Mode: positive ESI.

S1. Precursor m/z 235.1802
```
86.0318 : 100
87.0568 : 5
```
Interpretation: Ion formula probably C14H23N2O+. Some main peaks are unassigned, so the spectrum may be mixed. RT 20.3 min. Energy setting: 35.

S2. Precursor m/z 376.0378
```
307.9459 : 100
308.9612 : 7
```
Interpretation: Ion formula probably C15H17Cl3N3O2+. A better scan would help confirm this. Some main peaks are unassigned, so the spectrum may be mixed. RT 20.2 min. Energy setting: 35.

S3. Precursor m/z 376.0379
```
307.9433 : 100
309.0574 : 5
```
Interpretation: Ion formula probably C15H17Cl3N3O2+. A better scan would help confirm this. Some main peaks are unassigned, so the spectrum may be mixed. RT 20.1 min. Energy setting: 35.

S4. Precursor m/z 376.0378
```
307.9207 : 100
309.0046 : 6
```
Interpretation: Reads as inorganic or metal-containing ion. A better scan would help confirm this. Confidence 0.78. RT 20.5 min. Energy setting: 35.

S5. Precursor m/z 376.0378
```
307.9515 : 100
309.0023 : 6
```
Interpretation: Reads as inorganic or metal-containing ion. A better scan would help confirm this. Confidence 0.78. RT 20.4 min. Energy setting: 35.

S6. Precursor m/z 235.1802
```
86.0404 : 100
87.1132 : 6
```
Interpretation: Ion formula probably C14H23N2O+. Some main peaks are unassigned, so the spectrum may be mixed. RT 20.1 min. Energy setting: 35.

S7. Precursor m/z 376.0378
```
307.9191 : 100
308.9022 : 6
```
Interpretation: Reads as inorganic or metal-containing ion. A better scan would help confirm this. Confidence 0.78. RT 20.6 min. Energy setting: 35.

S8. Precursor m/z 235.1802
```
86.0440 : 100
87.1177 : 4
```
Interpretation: Ion formula probably C14H23N2O+. Some main peaks are unassigned, so the spectrum may be mixed. RT 20.3 min. Energy setting: 35.

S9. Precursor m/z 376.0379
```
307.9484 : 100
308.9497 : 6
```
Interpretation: Reads as inorganic or metal-containing ion. A better scan would help confirm this. Confidence 0.78. RT 20.4 min. Energy setting: 35.

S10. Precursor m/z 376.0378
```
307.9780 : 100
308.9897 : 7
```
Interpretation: Ion formula probably C15H17Cl3N3O2+. A better scan would help confirm this. RT 20.1 min. Energy setting: 35.

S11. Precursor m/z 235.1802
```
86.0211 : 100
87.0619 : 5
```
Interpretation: Ion formula probably C14H23N2O+. Some main peaks are unassigned, so the spectrum may be mixed. RT 20.6 min. Energy setting: 35.

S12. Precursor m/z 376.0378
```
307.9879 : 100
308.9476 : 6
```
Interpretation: [M+H]+ of C15H16Cl3N3O2; best candidate, uncertain: Prochloraz, CCCN(CCOc1c(Cl)cc(Cl)cc1Cl)C(=O)n1ccnc1. A better scan would help confirm this. Confidence 0.68. RT 20.1 min. Energy setting: 35.
Candidates for C15H16Cl3N3O2 [M+H]+, with the chance of each: 0.68 Prochloraz, CCCN(CCOc1c(Cl)cc(Cl)cc1Cl)C(=O)n1ccnc1; 0.32 not listed

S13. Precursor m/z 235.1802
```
86.0463 : 100
87.0932 : 5 [C4H11N2+ loss of C10H12O]
```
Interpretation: Ion formula probably C14H23N2O+. Confidence 0.38. RT 20.4 min. Energy setting: 35.

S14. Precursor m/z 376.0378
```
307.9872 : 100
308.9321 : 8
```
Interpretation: [M+H]+ of C15H16Cl3N3O2; best candidate, uncertain: Prochloraz, CCCN(CCOc1c(Cl)cc(Cl)cc1Cl)C(=O)n1ccnc1. A better scan would help confirm this. Confidence 0.68. RT 20.0 min. Energy setting: 35.
Candidates for C15H16Cl3N3O2 [M+H]+, with the chance of each: 0.68 Prochloraz, CCCN(CCOc1c(Cl)cc(Cl)cc1Cl)C(=O)n1ccnc1; 0.32 not listed

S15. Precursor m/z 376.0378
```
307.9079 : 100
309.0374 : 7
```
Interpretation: Reads as inorganic or metal-containing ion. A better scan would help confirm this. Confidence 0.78. RT 20.4 min. Energy setting: 35.

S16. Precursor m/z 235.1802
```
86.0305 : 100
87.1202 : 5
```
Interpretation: Ion formula probably C14H23N2O+. Some main peaks are unassigned, so the spectrum may be mixed. RT 20.5 min. Energy setting: 35.

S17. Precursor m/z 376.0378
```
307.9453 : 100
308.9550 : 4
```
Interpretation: Ion formula probably C15H17Cl3N3O2+. A better scan would help confirm this. Some main peaks are unassigned, so the spectrum may be mixed. RT 20.1 min. Energy setting: 35.

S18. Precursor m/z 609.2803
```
397.2255 : 100
448.1617 : 89 [C22H26NO9+ loss of C11H15N]
398.2771 : 23
577.2945 : 23
449.2014 : 19
195.0215 : 18
436.1695 : 13
365.2575 : 13 [C24H33N2O+]
368.2232 : 10 [C23H30NO3+]
395.3066 : 9
236.1460 : 7
578.2667 : 6
366.2175 : 5
592.2604 : 4
434.2560 : 3
```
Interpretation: [M+H]+ of C33H40N2O9; best candidate, uncertain: Reserpine, COC(=O)C1C2CC3c4[nH]c5cc(OC)ccc5c4CCN3CC2CC(OC(=O)c2cc(OC)c(OC)c(OC)c2)C1OC. A better scan would help confirm this. Confidence 0.52. RT 20.4 min. Energy setting: 35.
Candidates for C33H40N2O9 [M+H]+, with the chance of each: 0.52 Reserpine, COC(=O)C1C2CC3c4[nH]c5cc(OC)ccc5c4CCN3CC2CC(OC(=O)c2cc(OC)c(OC)c(OC)c2)C1OC; 0.16 Methoserpidine, COC(=O)C1C2CC3c4[nH]c5ccc(OC)cc5c4CCN3CC2CC(OC(=O)c2cc(OC)c(OC)c(OC)c2)C1OC; 0.03 COC(=O)C1=C(OC)C(OC(=O)c2cc(OC)c(OC)c(OC)c2)CC2CN3CCC4c5ccc(OC)cc5NC4C3CC12; 0.29 not listed

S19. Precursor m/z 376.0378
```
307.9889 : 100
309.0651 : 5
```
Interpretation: Reads as inorganic or metal-containing ion. A better scan would help confirm this. Confidence 0.78. RT 20.5 min. Energy setting: 35.

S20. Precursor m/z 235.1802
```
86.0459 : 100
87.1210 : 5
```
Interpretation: Ion formula probably C14H23N2O+. Some main peaks are unassigned, so the spectrum may be mixed. RT 20.5 min. Energy setting: 35.

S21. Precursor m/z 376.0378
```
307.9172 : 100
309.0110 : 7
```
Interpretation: Reads as inorganic or metal-containing ion. A better scan would help confirm this. Confidence 0.78. RT 20.5 min. Energy setting: 35.

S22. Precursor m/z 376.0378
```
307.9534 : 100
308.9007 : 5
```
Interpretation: Ion formula probably C15H17Cl3N3O2+. A better scan would help confirm this. Some main peaks are unassigned, so the spectrum may be mixed. RT 20.0 min. Energy setting: 35.

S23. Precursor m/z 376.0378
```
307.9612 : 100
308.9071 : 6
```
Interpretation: Reads as inorganic or metal-containing ion. A better scan would help confirm this. Confidence 0.78. RT 20.4 min. Energy setting: 35.

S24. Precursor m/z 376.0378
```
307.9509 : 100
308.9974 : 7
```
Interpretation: Reads as inorganic or metal-containing ion. A better scan would help confirm this. Confidence 0.78. RT 20.5 min. Energy setting: 35.

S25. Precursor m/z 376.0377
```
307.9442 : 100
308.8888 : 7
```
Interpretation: Reads as inorganic or metal-containing ion. A better scan would help confirm this. Confidence 0.78. RT 20.3 min. Energy setting: 35.

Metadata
Species named by the depositors: Cucurbita maxima
Acquired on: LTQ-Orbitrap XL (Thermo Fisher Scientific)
Sample metadata: organism: Cucurbita maxima; isolate: KDRI2022_SE67_CM0001; tissue: fruit; treatment: raw
Project: LC-MS analysis of boiled squash
